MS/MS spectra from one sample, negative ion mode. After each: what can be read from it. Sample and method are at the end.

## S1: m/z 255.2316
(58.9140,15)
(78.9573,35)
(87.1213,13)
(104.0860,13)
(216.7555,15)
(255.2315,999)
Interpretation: The ion is C16H31O2-. It comes off at 495 s. CE 35.

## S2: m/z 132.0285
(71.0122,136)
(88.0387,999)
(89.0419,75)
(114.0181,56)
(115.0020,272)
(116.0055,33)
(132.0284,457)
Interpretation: Mass differences fit NH3 to 115.0020, CO2 to 88.0387. It comes off at 498 s. CE 35.

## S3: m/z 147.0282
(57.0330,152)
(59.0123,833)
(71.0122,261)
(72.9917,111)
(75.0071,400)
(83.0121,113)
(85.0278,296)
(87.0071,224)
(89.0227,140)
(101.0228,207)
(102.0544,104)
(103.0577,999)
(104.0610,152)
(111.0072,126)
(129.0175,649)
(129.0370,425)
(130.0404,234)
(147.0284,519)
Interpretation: The ion is C5H7O5-. A better scan would help confirm this. Much of the strong signal is not assigned to this ion. It comes off at 498 s. CE 35.

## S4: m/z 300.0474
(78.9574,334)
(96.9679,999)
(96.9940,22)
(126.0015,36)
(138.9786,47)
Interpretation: Ion formula probably C8H15NO9P-. A better scan would help confirm this. Much of the strong signal is not assigned to this ion. It comes off at 504 s. CE 35.

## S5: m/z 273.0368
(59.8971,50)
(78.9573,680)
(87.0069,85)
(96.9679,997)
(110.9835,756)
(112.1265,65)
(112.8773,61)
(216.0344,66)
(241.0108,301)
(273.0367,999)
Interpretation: Ion C7H14O9P-, likely [M-H]- of C7H15O9P; structure open. Much of the strong signal is not assigned to this ion. It comes off at 505 s. CE 35.

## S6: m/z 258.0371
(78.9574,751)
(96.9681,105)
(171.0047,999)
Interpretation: Ion formula probably C6H13NO8P-. A better scan would help confirm this. Much of the strong signal is not assigned to this ion. It comes off at 511 s. CE 35.

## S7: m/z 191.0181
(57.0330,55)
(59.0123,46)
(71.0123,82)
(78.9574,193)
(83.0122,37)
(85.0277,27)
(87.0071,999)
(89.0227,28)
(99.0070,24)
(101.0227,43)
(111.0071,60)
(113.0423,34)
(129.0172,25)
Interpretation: Ion C6H7O7-, likely [M-H]- of C6H8O7; structure open. Much of the strong signal is not assigned to this ion. It comes off at 514 s. CE 35.

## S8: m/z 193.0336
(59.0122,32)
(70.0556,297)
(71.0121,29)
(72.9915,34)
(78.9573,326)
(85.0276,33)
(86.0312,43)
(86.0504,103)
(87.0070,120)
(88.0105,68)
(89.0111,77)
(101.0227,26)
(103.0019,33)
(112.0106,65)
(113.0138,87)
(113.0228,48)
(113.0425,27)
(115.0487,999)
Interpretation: Ion formula probably C6H9O7-. A better scan would help confirm this. Much of the strong signal is not assigned to this ion. The spectrum may be mixed. It comes off at 514 s. CE 35.

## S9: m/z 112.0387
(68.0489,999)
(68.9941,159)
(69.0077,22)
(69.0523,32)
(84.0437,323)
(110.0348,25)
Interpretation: Mass differences fit CO to 84.0437, CO2 to 68.0489. It comes off at 517 s. CE 35.

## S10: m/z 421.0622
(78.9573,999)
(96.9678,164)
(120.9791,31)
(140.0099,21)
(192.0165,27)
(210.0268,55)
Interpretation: Reads as inorganic or metal-containing ion. (p = 0.80). It comes off at 517 s. CE 35.

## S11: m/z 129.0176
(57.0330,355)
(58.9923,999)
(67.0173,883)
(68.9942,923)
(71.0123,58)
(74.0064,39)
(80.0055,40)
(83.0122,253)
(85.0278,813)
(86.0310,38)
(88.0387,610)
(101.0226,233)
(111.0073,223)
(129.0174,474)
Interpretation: Mass differences fit H2O to 111.0073, CO to 101.0226, CO2 to 85.0278, CH2O2 to 83.0122. It comes off at 520 s. CE 35.

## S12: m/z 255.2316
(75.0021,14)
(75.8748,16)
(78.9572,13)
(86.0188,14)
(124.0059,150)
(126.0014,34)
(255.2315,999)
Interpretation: Ion C16H31O2-, likely [M-H]- of C16H32O2; structure open. It comes off at 520 s. CE 35.

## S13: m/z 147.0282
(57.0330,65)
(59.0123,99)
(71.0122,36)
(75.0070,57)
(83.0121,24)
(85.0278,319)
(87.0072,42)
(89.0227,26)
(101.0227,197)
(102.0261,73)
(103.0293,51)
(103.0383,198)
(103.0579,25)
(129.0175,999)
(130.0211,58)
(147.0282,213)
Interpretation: The ion is C5H7O5-. It comes off at 523 s. CE 35.

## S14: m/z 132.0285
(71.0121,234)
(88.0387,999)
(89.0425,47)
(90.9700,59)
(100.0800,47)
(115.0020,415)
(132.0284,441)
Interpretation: Mass differences fit NH3 to 115.0020, CO2 to 88.0387. It comes off at 524 s. CE 35.

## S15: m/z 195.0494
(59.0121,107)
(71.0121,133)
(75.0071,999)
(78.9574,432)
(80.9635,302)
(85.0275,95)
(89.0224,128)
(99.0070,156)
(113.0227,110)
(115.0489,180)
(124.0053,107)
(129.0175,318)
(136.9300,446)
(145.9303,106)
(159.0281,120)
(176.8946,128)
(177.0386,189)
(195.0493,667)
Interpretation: Mass differences fit H2O to 177.0386, 2 H2O to 159.0281. It comes off at 526 s. CE 35.

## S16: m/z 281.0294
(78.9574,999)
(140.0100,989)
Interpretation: The ion is C4H15N2O8P2-. This ion alone may not settle the call. Much of the strong signal is not assigned to this ion. It comes off at 527 s. CE 35.

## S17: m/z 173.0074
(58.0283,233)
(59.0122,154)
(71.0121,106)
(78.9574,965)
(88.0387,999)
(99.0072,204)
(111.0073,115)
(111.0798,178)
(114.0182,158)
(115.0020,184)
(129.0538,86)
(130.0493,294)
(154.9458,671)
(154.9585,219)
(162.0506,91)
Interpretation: The ion is C6H5O6-. A better scan would help confirm this. Much of the strong signal is not assigned to this ion. The spectrum may be mixed. It comes off at 536 s. CE 35.

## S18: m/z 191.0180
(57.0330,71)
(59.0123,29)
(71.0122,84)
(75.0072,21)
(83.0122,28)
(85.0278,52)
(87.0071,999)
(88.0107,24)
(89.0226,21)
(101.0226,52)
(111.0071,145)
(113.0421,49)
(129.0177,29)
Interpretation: The ion is C6H7O7-. Much of the strong signal is not assigned to this ion. It comes off at 539 s. CE 35.

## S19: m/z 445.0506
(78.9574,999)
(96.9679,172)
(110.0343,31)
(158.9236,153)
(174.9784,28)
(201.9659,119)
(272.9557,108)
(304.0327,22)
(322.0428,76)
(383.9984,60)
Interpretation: [M-H]- of C11H20N4O11P2, probably Cdp-ethanolamine, NCCOP(=O)(O)OP(=O)(O)OCC1OC(n2ccc(N)nc2=O)C(O)C1O. Much of the strong signal is not assigned to this ion. It comes off at 539 s. CE 35.

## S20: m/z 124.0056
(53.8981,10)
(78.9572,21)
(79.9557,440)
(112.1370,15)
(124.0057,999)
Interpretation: Reads as inorganic or metal-containing ion. (p = 0.80). It comes off at 539 s. CE 35.

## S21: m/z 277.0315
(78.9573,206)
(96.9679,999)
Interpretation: The ion is C6H14O10P-. Much of the strong signal is not assigned to this ion. It comes off at 542 s. CE 35.

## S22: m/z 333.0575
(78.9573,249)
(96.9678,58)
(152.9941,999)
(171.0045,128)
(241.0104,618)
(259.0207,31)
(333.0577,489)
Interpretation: Candidate ion formulas, none certain: C11H13N2O10- 0.23; C12H17N2O5S2- 0.12. It comes off at 542 s. CE 35.

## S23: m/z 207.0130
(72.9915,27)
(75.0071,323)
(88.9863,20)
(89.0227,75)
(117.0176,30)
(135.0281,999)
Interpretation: Ion formula probably C6H7O8-. A better scan would help confirm this. Much of the strong signal is not assigned to this ion. It comes off at 542 s. CE 35.

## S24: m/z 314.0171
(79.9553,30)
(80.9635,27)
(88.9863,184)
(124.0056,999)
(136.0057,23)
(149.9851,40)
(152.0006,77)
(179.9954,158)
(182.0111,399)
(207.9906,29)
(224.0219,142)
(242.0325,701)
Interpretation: The ion is C8H12NO10S-. It comes off at 552 s. CE 35.

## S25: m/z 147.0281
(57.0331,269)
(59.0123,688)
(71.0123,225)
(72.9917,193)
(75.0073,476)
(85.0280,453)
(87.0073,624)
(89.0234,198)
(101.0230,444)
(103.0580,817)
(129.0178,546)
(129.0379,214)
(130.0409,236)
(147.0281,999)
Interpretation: Mass differences fit H2O to 129.0178, CH2O2 to 101.0230, C2H4O2 to 87.0073. Small ions: 89.0234 C3H5O3-. It comes off at 558 s. CE 35.

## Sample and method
Organism: Mus musculus
Instrument: Thermo Q Exactive Orbitrap
Health: normal pregnancy (euglycemic)
Genotype: wild type dam
Material: fetal brain
Time: embryonic day 15
Treatment: 13C-glucose infusion of dam for 3 hours
This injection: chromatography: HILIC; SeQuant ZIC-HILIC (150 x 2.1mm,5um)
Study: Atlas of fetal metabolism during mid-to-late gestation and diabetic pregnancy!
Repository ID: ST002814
